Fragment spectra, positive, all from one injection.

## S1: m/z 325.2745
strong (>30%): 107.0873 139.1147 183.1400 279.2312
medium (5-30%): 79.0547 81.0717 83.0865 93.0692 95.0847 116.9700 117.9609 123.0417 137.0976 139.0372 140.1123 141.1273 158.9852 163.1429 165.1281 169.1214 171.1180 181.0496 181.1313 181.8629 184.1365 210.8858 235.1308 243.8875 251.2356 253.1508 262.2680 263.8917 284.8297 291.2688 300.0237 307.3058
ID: Tentative composition C20H37O3+. This scan alone may not settle the call. Much of the strong signal is not assigned to this ion. tR 7.1 min.

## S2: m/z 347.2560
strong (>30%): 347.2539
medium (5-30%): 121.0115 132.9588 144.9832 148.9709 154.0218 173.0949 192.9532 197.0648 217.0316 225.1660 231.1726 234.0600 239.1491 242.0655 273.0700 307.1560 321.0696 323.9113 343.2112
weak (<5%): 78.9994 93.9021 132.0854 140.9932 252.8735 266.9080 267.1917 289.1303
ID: Tentative composition C20H36NaO3+. This ion alone may not settle the call. tR 7.1 min.

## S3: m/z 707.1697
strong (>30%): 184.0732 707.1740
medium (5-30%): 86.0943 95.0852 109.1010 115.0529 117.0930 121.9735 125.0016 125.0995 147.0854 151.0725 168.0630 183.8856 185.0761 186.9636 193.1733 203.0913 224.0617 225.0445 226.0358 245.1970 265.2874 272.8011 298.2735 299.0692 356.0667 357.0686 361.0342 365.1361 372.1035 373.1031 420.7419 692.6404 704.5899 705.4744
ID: Fragments with one fitting formula: 109.1010 C8H13+, 95.0852 C7H11+. No confident formula. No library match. tR 8.5 min.

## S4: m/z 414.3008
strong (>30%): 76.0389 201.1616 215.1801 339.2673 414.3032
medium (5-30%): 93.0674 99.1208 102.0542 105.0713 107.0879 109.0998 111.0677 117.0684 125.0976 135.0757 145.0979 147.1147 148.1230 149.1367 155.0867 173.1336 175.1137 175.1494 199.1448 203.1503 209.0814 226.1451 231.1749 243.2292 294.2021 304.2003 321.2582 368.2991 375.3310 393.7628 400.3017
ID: Neutral losses: C2H5NO2 to 339.2673. Fragments with one fitting formula: 76.0389 C2H6NO2+. No confident formula. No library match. tR 8.9 min.

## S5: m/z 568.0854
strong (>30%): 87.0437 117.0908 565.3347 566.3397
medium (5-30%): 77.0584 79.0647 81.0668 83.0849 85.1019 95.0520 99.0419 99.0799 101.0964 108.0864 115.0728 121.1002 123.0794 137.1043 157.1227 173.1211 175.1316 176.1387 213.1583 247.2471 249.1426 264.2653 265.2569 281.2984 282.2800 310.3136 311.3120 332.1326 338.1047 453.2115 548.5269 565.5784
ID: Fragments with one fitting formula: 117.0908 C6H13O2+, 99.0799 C6H11O+, 87.0437 C4H7O2+. No confident formula. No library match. tR 9.2 min.

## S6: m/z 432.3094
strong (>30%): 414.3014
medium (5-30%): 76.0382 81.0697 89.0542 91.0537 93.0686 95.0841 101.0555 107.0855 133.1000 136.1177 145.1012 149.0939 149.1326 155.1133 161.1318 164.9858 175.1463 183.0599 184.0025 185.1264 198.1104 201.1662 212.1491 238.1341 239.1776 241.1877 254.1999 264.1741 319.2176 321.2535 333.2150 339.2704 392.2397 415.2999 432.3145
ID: Composition C26H42NO4+; not identified further. This scan alone may not settle the call. tR 9.4 min.

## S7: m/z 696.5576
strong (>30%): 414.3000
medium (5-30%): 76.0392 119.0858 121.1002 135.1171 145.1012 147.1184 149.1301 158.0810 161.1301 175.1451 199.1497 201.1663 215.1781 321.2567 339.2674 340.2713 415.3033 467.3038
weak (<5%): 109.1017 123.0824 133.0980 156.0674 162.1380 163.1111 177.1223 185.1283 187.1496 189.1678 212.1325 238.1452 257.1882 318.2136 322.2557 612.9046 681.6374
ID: Tentative composition C44H74NO5+. Confidence 0.81. tR 9.4 min.
Peak formulas, by exact mass: 76.0392: C2H6NO2+; 109.1017: C8H13+; 119.0858: C9H11+; 121.1002: C9H13+; 135.1171: C10H15+; 145.1012: C11H13+; 158.0810: C7H12NO3+; 321.2567: C24H33+; 339.2674: C24H35O+; 414.3000: C26H40NO3+

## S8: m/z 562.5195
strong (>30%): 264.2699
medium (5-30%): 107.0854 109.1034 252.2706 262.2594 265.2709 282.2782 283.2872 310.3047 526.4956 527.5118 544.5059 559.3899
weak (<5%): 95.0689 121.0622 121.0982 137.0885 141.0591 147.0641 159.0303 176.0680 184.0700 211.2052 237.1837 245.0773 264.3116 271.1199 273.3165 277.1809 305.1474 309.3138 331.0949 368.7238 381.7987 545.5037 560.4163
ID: Tentative composition C36H68NO3+. tR 9.4 min.

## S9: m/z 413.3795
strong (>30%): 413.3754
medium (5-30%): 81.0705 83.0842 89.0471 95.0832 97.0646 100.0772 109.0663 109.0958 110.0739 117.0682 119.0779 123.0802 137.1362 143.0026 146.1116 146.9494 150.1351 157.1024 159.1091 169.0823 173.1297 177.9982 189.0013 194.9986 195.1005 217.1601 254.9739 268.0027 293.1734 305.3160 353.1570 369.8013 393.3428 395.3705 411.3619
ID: Fragments with one fitting formula: 123.0802 C8H11O+, 97.0646 C6H9O+. No confident formula. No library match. tR 9.8 min.

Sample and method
Sample origin: Homo sapiens
Acquired on: maXis
Study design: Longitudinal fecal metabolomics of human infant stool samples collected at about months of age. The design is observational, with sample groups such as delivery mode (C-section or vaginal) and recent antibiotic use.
Extract: 90% EtOH
Material: stool
Clinical group: vaginal birth
Treatment: antibiotic use within <1 week
Data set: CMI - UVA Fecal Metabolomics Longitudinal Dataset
